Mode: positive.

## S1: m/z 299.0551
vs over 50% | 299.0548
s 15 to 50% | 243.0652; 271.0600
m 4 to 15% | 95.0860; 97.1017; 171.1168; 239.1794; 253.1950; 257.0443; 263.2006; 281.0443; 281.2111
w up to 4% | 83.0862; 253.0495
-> C16H11O6+; most likely C16H10O6 as [M+H]+. No structure assigned. Estimated probability 0.81. It comes off at 2570 s.
Peak assignments: 243.0652 C14H11O4+ loss of C2O2; 253.0495 C15H9O4+ loss of CH2O2; 257.0443 C14H9O5+ loss of C2H2O; 271.0600 C15H11O5+ loss of CO; 281.0443 C16H9O5+ loss of H2O; 299.0548 C16H11O6+ precursor

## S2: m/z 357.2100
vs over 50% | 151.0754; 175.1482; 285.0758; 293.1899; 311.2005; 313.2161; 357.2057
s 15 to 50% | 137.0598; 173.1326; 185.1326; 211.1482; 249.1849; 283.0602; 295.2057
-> Low-mass fragments fit 173.1326 C13H17+. It comes off at 2569 s.

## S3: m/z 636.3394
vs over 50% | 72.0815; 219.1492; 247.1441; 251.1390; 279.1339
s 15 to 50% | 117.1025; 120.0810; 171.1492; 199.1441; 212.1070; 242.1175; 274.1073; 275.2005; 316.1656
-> C34H46N5O7+; most likely C34H45N5O7 as [M+H]+. No structure assigned. Estimated probability 0.85. It comes off at 2571 s.
Peak assignments: 72.0815 C4H10N+; 117.1025 C5H13N2O+; 120.0810 C8H10N+; 171.1492 C9H19N2O+; 199.1441 C10H19N2O2+; 212.1070 C14H14NO+; 219.1492 C13H19N2O+; 242.1175 C15H16NO2+; 247.1441 C14H19N2O2+; 251.1390 C13H19N2O3+; 274.1073 C15H16NO4+; 275.2005 C18H27O2+; 279.1339 C14H19N2O4+; 316.1656 C17H22N3O3+

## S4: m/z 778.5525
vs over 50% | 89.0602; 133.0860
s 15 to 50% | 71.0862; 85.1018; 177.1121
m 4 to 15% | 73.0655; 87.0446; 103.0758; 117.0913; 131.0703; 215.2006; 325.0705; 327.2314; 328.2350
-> [M+NH4]+ of C37H76O15; a weak lead is CCCCCCCCCOCCOCCOCCOCCOCCOCCOCCOCCOCCOCCOCCOCCOCCOCCO or something close to it. Estimated probability 0.50. It comes off at 2572 s.
Peak assignments: 71.0862 C5H11+; 73.0655 C4H9O+; 85.1018 C6H13+; 87.0446 C4H7O2+; 89.0602 C4H9O2+; 103.0758 C5H11O2+; 117.0913 C6H13O2+; 131.0703 C6H11O3+; 133.0860 C6H13O3+; 177.1121 C8H17O4+; 215.2006 C13H27O2+; 327.2314 C22H31O2+
Ranked candidates for C37H76O15 [M+NH4]+: 0.38 CCCCCCCCCOCCOCCOCCOCCOCCOCCOCCOCCOCCOCCOCCOCCOCCOCCO; 0.62 other

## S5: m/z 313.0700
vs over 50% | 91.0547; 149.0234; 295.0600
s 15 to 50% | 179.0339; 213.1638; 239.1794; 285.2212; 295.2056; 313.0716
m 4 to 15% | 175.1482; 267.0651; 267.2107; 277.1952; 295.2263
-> Best ion formula, uncertain: C17H13O6+. May be an in-source fragment. Estimated probability 0.88. It comes off at 2580 s.
Peak assignments: 91.0547 C7H7+; 149.0234 C8H5O3+; 179.0339 C9H7O4+; 267.0651 C16H11O4+ loss of CH2O2; 295.0600 C17H11O5+ loss of H2O; 313.0716 C17H13O6+ precursor

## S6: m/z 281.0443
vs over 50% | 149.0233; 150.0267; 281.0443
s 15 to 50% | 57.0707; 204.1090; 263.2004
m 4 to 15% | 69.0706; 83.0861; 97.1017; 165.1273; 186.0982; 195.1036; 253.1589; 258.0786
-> Low-mass fragments fit 97.1017 C7H13+, 83.0861 C6H11+, 69.0706 C5H9+, 57.0707 C4H9+. It comes off at 2577 s.

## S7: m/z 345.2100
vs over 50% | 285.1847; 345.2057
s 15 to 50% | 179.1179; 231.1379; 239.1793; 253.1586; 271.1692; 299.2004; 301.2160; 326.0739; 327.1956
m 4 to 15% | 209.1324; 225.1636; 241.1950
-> Not annotated. It comes off at 2558 s.

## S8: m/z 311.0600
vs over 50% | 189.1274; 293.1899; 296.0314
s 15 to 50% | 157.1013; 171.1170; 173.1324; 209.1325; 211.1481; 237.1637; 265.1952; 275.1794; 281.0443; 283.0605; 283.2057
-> Low-mass fragments fit 171.1170 C13H15+, 157.1013 C12H13+. It comes off at 2565 s.

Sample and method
Source: Aspergillus nidulans
MS platform: Q Exactive
Preparation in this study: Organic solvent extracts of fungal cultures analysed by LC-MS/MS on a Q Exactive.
Strain: FGSC A4
Extract: organic solvent extract
Genotype: wild type
Dataset: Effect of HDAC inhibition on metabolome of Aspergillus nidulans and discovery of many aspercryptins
Tags: HDAC inhibition, natural products, Secondary Metabolites, aspercryptin, fellutamide
Repository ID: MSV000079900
